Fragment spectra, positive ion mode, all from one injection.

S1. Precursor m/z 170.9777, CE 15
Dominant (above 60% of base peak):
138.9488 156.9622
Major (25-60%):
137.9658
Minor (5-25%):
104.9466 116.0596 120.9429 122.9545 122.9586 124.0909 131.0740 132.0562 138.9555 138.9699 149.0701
Likely inorganic or metal-containing ion. Estimated probability 0.80. The spectrum may be mixed. It comes off at 14.3 min.

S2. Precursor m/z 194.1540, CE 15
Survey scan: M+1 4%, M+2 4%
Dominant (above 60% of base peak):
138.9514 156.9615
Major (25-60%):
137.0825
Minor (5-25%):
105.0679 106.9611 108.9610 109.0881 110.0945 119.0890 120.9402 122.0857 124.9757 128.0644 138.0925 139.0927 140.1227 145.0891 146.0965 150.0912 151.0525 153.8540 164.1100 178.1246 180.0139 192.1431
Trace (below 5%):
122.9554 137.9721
Neutral losses: C4H8 to 138.0925. Fragments with one fitting formula: 138.0925 C8H12NO+. Formula: undetermined. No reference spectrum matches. It comes off at 14.3 min.

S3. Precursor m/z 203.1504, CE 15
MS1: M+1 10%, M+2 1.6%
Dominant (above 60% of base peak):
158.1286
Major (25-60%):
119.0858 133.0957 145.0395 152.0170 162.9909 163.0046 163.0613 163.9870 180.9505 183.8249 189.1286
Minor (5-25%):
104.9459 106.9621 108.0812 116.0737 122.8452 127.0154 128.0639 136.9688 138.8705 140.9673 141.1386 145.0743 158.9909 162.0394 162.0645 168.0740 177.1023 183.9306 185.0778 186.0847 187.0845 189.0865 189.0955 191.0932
Fragments with one fitting formula: 158.1286 C7H16N3O+, 141.1386 C8H17N2+, 108.0812 C7H10N+. Formula: undetermined. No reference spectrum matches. It comes off at 14.3 min.

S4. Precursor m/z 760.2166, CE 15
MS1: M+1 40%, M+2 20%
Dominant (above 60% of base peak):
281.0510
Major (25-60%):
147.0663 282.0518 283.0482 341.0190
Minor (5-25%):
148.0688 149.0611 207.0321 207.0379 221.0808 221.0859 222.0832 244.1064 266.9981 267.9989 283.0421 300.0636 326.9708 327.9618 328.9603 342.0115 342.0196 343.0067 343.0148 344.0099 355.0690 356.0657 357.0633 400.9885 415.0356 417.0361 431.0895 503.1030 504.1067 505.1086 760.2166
Likely siloxane background ion. Estimated probability 0.95. It comes off at 14.5 min.

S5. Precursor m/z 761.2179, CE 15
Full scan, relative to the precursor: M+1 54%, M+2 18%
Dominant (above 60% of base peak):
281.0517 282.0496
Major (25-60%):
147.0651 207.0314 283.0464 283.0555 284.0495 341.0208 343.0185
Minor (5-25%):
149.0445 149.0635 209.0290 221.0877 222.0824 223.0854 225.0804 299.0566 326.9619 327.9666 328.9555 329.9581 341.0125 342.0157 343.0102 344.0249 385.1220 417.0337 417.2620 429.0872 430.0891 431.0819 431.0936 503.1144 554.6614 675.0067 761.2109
Likely siloxane background ion. Estimated probability 0.95. It comes off at 14.6 min.

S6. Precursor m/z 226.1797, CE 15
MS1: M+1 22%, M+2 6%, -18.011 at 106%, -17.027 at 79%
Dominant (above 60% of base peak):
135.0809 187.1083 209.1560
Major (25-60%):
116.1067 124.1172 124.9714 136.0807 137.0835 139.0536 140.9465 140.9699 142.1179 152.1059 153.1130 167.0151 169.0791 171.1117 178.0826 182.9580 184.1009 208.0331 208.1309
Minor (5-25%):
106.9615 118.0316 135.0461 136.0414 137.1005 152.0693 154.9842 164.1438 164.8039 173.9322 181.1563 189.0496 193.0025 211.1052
Tentative composition C13H24NO2+. Some main peaks are unassigned, so the spectrum may be mixed. It comes off at 14.7 min.

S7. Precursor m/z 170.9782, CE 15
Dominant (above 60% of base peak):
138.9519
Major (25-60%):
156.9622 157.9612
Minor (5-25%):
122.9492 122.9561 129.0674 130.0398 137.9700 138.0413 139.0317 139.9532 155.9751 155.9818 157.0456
Likely inorganic or metal-containing ion. Estimated probability 0.80. It comes off at 14.7 min.

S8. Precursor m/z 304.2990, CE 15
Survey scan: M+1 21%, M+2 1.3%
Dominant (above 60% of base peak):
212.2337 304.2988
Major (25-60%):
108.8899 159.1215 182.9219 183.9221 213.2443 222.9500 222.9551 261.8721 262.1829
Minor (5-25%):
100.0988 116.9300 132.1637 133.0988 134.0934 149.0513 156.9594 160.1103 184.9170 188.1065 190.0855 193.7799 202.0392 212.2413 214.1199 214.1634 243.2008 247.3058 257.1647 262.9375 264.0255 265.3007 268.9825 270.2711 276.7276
Tentative composition C21H38N+. Some main peaks are unassigned, so the spectrum may be mixed. It comes off at 14.8 min.

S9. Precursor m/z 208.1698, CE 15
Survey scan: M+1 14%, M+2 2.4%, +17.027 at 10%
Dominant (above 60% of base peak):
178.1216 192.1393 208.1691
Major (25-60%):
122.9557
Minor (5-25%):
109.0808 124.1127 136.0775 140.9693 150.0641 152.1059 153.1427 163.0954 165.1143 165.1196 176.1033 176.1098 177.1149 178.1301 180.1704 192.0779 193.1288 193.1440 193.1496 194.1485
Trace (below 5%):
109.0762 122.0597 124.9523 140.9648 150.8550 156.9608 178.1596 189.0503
Tentative composition C13H22NO+. It comes off at 14.8 min.

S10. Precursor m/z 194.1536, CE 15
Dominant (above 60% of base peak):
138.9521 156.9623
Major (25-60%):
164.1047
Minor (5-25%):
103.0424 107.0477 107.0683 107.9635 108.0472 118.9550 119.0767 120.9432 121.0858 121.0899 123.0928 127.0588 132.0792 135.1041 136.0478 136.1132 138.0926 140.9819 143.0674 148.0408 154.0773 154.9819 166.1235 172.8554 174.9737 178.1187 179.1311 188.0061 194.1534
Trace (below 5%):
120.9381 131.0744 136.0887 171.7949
Fragments with one fitting formula: 166.1235 C10H16NO+, 138.0926 C8H12NO+, 136.1132 C9H14N+, 123.0928 C7H11N2+. Formula: undetermined. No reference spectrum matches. The spectrum may be mixed. It comes off at 14.8 min.

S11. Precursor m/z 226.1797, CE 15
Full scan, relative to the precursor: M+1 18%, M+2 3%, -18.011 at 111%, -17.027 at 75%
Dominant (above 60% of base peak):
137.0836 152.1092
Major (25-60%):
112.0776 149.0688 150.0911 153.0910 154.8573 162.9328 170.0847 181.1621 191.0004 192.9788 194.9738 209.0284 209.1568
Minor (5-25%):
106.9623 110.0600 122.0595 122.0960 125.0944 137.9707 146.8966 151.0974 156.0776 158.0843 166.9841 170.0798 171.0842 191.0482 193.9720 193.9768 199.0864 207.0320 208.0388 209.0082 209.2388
Tentative composition C13H24NO2+. Some main peaks are unassigned, so the spectrum may be mixed. It comes off at 15.4 min.

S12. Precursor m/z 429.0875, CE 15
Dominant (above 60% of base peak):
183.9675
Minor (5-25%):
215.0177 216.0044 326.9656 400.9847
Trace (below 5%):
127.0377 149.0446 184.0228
Likely siloxane background ion. A better scan would help confirm this. Estimated probability 0.93. The spectrum may be mixed. It comes off at 15.6 min.

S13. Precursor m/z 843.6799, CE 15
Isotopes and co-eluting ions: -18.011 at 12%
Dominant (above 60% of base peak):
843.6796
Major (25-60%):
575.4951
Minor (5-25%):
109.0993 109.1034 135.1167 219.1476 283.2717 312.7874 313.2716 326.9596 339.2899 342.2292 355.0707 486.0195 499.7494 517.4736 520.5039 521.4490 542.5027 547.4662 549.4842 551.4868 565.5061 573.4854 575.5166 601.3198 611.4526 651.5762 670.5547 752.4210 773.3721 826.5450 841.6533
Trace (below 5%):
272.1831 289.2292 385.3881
Tentative composition C51H96KO6+. Another ion of the same compound would help confirm this. It comes off at 15.8 min.

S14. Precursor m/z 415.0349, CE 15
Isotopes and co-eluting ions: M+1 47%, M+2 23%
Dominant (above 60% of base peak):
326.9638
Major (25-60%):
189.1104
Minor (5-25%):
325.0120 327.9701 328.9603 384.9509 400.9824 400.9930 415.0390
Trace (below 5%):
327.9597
Likely inorganic or metal-containing ion. A better scan would help confirm this. Estimated probability 0.78. It comes off at 15.9 min.

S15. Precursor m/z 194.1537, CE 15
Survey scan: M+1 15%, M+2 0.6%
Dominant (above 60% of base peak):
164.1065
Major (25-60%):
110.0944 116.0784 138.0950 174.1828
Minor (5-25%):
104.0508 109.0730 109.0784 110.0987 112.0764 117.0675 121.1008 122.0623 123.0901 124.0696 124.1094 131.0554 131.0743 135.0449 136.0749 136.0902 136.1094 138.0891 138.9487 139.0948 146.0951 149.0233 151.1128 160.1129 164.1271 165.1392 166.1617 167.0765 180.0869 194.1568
Tentative composition C12H20NO+. Some main peaks are unassigned, so the spectrum may be mixed. It comes off at 16.1 min.

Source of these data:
Instrument: Waters SYNAPT G2-S
